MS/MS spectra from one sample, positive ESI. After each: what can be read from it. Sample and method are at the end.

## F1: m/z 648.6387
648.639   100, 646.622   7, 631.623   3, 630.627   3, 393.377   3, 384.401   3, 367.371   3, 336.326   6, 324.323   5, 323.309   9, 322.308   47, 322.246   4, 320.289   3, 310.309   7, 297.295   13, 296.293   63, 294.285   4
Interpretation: Ranked ion formulas (unconfirmed): C41H82N3O2+ (score 0.46, explains 54%). tR 7.8 min.

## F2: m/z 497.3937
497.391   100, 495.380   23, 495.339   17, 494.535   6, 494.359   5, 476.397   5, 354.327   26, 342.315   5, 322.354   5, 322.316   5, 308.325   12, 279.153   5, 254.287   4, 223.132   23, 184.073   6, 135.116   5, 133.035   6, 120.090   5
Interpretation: Ranked ion formulas (unconfirmed): C28H53N2O5+ (score 0.09, explains 50%). tR 8.0 min.

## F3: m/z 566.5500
566.543   23, 408.401   9, 407.399   20, 311.300   23, 310.309   45 = C20H40NO+, 309.334   10, 308.330   66 = C21H42N+, 301.288   17 = C22H37+, 300.291   100 = C18H38NO2+, 294.314   27 = C20H40N+, 284.287   17, 283.279   21, 282.279   85 = C18H36NO+, 270.279   24 = C17H36NO+, 264.262   15, 252.271   17 = C17H34N+, 184.074   18, 104.099   8
Interpretation: Ion formula probably C36H72NO3+. tR 8.1 min.

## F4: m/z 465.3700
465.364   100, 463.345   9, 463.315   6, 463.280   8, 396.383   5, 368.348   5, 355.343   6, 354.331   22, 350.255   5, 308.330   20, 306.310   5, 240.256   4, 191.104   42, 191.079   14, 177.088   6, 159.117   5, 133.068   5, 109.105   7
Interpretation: Fragments with one fitting formula: 159.117 C12H15+. tR 8.2 min.

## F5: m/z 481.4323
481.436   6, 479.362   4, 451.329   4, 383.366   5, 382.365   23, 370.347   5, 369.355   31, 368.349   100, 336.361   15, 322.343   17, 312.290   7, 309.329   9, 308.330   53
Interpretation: Ranked ion formulas (unconfirmed): C29H57N2O3+ (score 0.33, explains 69%). tR 8.6 min.

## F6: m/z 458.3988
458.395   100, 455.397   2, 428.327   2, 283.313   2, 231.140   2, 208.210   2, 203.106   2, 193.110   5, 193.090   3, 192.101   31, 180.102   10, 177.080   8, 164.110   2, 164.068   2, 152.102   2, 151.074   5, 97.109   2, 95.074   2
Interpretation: Ranked ion formulas (unconfirmed): C30H52NO2+ (score 0.70, explains 59%). Top candidate: [M+H]+ of C30H51NO2. Under C30H52NO2+: assigned ions: 231.140 C15H19O2+, 203.106 C13H15O2+, 192.101 C11H14NO2+, 180.102 C10H14NO2+, 151.074 C9H11O2+. tR 9.4 min.

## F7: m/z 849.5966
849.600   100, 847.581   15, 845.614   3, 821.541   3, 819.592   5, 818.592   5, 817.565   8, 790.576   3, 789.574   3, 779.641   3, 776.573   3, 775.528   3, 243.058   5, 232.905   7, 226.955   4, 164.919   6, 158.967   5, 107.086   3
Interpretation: Neutral losses: CH2O to 819.592, C2H4O2 to 789.574. Fragments with one fitting formula: 107.086 C8H11+. tR 9.7 min.

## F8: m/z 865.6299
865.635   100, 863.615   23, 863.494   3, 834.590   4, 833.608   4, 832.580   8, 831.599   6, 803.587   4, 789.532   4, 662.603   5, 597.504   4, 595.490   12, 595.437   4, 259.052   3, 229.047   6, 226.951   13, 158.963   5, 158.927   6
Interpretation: Neutral losses: CH5N to 834.590, CH4O to 833.608. tR 10.8 min.

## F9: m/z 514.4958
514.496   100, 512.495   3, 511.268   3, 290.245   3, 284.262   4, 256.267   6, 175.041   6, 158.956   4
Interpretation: Ion formula probably C33H65NNaO+. This ion alone may not settle the call. tR 11.0 min.

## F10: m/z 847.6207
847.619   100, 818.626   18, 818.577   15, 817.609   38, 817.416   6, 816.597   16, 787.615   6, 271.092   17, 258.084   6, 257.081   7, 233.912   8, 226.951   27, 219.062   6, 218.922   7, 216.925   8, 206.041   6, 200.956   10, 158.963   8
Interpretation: Neutral losses: CH2O to 817.609. tR 12.2 min.

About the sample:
Source given for the study: animalia
Mass spectrometer: maXis
Preparation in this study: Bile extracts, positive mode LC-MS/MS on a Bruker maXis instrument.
Method: positive mode LC-MS/MS, maXis
Material: bile
Data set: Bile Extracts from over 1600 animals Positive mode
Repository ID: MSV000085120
